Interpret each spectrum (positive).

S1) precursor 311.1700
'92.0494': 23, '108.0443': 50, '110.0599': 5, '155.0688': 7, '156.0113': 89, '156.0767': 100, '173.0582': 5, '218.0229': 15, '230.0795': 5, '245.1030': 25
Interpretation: The ion is C13H27O8+. This scan alone may not settle the call. Retention 2.6 min.

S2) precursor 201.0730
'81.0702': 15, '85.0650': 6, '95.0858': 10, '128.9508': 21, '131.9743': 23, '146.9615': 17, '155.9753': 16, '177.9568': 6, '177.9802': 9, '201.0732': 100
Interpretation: Reads as inorganic or metal-containing ion. (p = 0.80). Retention 2.7 min.

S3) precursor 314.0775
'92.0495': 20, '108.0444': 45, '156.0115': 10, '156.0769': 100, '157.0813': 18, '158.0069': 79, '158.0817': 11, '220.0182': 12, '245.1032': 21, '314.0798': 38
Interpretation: Ion formula probably C18H13NNaO3+. Another ion of the same compound would help confirm this. Retention 2.6 min.

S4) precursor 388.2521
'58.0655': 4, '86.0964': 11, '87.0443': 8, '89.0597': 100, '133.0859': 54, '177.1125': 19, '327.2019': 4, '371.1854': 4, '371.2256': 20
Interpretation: [M+NH4]+ of C16H34O9, probably Octaethylene glycol, OCCOCCOCCOCCOCCOCCOCCOCCO. (p = 0.89). Retention 2.6 min.
Annotated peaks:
  371.2256 = C16H35O9+
  177.1125 = C8H17O4+ (*CCOCCOCCOCCO)
  133.0859 = C6H13O3+ (*CCOCCOCCO)
  89.0597 = C4H9O2+ (*CCOCCO)
  87.0443 = C4H7O2+
Candidates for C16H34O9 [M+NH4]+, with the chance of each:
  Octaethylene glycol, OCCOCCOCCOCCOCCOCCOCCOCCO, p=0.89
  other, p=0.11

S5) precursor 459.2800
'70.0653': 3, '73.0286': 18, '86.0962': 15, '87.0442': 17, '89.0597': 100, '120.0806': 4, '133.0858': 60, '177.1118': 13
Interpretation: Candidate ion formulas, none certain: C21H39N4O7+ 0.14. By mass alone: 89.0597 C4H9O2+, 87.0442 C4H7O2+, 86.0962 C5H12N+, 73.0286 C3H5O2+. Retention 2.6 min.

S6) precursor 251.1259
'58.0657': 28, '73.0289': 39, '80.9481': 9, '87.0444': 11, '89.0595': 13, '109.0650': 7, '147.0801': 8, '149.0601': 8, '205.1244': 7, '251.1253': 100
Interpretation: By mass alone: 109.0650 C7H9O+, 89.0595 C4H9O2+, 87.0444 C4H7O2+, 73.0289 C3H5O2+, 58.0657 C3H8N+. Retention 2.7 min.

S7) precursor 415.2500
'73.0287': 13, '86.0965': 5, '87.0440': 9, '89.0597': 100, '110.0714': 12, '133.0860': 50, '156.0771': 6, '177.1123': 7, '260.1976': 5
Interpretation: By mass alone: 89.0597 C4H9O2+, 87.0440 C4H7O2+, 86.0965 C5H12N+, 73.0287 C3H5O2+. Retention 2.6 min.

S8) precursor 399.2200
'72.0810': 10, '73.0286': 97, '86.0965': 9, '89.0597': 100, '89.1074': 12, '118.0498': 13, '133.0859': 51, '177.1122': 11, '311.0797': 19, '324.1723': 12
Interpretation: Likely formula C17H34O10 ([M+H]+, ion C17H35O10+). (p = 0.90). Retention 2.6 min.
Annotated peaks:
  177.1122 = C8H17O4+
  133.0859 = C6H13O3+
  89.0597 = C4H9O2+
  73.0286 = C3H5O2+
Candidates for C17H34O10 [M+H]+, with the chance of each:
  O=COCCOCCOCCOCCOCCOCCOCCOCCO (in silico), p=0.17
  O=C(O)CCOCCOCCOCCOCCOCCOCCOCCO, p=0.15
  other, p=0.68

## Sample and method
Source given for the study: environmental samples
Instrument: Q Exactive
Preparation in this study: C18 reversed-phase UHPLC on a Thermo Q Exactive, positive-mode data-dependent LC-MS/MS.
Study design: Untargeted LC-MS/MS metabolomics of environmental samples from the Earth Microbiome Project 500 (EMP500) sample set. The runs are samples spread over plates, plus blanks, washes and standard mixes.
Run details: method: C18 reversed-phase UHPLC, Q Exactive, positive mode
Dataset: EMP 500 Metabolomics
Tags: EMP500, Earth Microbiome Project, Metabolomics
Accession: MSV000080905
